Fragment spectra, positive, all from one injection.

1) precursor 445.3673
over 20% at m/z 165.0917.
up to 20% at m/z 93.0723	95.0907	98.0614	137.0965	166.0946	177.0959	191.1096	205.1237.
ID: Likely formula C29H48O3 ([M+H]+, ion C29H49O3+). This scan alone may not settle the call. Elutes at 5.5 min.
Assigned peaks: 137.0965 C9H13O+; 165.0917 C10H13O2+; 205.1237 C13H17O2+

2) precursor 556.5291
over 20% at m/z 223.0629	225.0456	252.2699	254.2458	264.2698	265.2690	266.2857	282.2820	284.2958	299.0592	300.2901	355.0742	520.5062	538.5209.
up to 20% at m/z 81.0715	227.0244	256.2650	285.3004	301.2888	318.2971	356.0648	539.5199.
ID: Likely formula C34H69NO4 ([M+H]+, ion C34H70NO4+). Class: Sphingolipids. Elutes at 6.1 min.
Assigned peaks: 252.2699 C17H34N+; 256.2650 C16H34NO+; 264.2698 C18H34N+; 266.2857 C18H36N+; 282.2820 C18H36NO+; 284.2958 C18H38NO+; 300.2901 C18H38NO2+; 301.2888 C22H37+; 538.5209 C34H68NO3+ (H2O lost)

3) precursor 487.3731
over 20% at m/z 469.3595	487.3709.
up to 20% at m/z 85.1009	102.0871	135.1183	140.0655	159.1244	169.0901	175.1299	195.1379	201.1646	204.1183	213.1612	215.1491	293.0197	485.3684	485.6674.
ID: Small ions: 135.1183 C10H15+, 85.1009 C6H13+. Elutes at 5.1 min.

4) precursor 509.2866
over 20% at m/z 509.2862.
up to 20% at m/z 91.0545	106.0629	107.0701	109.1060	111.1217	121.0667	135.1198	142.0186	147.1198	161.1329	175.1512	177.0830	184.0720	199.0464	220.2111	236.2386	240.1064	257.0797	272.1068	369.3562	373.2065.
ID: Tentative composition C29H42NaO6+. This scan alone may not settle the call. Elutes at 5.5 min.

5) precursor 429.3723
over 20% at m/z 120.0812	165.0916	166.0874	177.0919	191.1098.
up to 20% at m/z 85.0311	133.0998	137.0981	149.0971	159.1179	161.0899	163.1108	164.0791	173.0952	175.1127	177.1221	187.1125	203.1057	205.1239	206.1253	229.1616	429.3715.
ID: Small ions: 159.1179 C12H15+, 149.0971 C10H13O+, 120.0812 C8H10N+. Elutes at 6.1 min.

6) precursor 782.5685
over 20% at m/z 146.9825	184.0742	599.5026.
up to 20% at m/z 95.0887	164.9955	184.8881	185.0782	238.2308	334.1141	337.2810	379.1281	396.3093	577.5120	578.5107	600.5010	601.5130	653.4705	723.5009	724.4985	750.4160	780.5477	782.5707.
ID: Likely formula C44H80NO8P ([M+H]+, ion C44H81NO8P+). Elutes at 5.2 min.
Assigned peaks: 164.9955 C4H6O5P+; 184.0742 C5H15NO4P+; 396.3093 C23H42NO4+; 599.5026 C39H67O4+ (C5H14NO4P lost); 600.5010 C38H66NO4+ (C6H15O4P lost); 653.4705 C41H66O4P+ (C3H15NO4 lost); 723.5009 C41H72O8P+ (C3H9N lost); 724.4985 C40H71NO8P+ (C4H10 lost); 782.5707 precursor

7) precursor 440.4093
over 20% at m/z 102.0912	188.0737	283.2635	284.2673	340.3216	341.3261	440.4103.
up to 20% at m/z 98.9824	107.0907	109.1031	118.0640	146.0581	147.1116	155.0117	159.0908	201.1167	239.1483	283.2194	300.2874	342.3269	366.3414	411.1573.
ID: Tentative composition C27H54NO3+. This scan alone may not settle the call. Elutes at 5.1 min.

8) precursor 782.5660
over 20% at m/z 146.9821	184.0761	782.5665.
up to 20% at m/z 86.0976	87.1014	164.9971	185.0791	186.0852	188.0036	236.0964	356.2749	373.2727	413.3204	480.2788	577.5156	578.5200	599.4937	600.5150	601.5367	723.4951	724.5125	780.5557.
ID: Likely the lipid PC 36:4 (C44H80NO8P, [M+H]+). Elutes at 5.4 min.
Assigned peaks: 86.0976 C5H12N+; 184.0761 C12H10NO+; 373.2727 C24H37O3+; 723.4951 C41H72O8P+ (C3H9N lost); 782.5665 precursor

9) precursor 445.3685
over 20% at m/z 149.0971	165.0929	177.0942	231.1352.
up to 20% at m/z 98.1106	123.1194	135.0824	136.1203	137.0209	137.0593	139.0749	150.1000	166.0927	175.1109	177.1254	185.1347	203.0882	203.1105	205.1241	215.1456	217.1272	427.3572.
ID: Tentative composition C29H49O3+. This scan alone may not settle the call. Much of the strong signal is not assigned to this ion. Elutes at 6.3 min.

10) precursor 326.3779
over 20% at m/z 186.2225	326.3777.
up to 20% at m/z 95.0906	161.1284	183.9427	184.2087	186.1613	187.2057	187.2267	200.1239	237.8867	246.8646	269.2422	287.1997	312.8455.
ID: Likely Didecyl-dimethylammonium, CCCCCCCCCC[N+](C)(C)CCCCCCCCCC or a close isomer (C22H48N, [M]+). Elutes at 5.3 min.
Assigned peaks: 186.2225 C12H28N+ (C10H20 lost); 326.3777 precursor
Possible structures for C22H48N [M]+ (probability): Didecyl-dimethylammonium, CCCCCCCCCC[N+](C)(C)CCCCCCCCCC 34%; none of these 66%

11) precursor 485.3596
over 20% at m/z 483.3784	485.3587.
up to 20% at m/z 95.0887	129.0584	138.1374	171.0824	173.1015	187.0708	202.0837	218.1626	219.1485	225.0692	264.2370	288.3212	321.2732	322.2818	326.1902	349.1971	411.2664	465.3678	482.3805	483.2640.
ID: Tentative composition C29H50NaO4+. This ion alone may not settle the call. Elutes at 5.7 min.

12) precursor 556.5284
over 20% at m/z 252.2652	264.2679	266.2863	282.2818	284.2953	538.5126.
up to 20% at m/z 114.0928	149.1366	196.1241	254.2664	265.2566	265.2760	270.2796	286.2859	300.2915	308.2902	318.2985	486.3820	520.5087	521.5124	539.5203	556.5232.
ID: Tentatively the lipid Cer 34:0;O3 (C34H69NO4, [M+H]+). Elutes at 5.9 min.
Assigned peaks: 114.0928 C6H12NO+; 264.2679 C18H34N+; 266.2863 C18H36N+; 270.2796 C17H36NO+; 282.2818 C18H36NO+; 284.2953 C18H38NO+; 300.2915 C18H38NO2+; 520.5087 C34H66NO2+ (2 H2O lost)

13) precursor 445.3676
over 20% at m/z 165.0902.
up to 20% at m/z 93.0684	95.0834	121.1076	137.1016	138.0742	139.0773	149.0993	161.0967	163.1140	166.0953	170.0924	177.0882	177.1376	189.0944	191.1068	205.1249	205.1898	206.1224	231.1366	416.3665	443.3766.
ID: Tentative composition C29H49O3+. This scan alone may not settle the call. Much of the strong signal is not assigned to this ion. Elutes at 6.3 min.

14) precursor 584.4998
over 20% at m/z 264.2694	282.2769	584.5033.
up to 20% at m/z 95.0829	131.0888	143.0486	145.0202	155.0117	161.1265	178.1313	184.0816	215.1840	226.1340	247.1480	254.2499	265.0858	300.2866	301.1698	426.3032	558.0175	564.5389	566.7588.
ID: Ion formula C36H67NNaO3+; adduct and structure open. This ion alone may not settle the call. Elutes at 6.3 min.

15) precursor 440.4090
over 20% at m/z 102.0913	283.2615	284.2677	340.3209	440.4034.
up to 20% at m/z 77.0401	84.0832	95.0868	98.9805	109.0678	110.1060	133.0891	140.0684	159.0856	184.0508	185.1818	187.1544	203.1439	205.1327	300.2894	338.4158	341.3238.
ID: Tentative composition C27H54NO3+. This scan alone may not settle the call. Elutes at 5.0 min.

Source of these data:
Organism: Mus musculus
Mass spectrometer: impact
Material: feces
Genotype: ApoE knockout
Project: ApoE-Knockout Mice Hypoxia Antibiotics
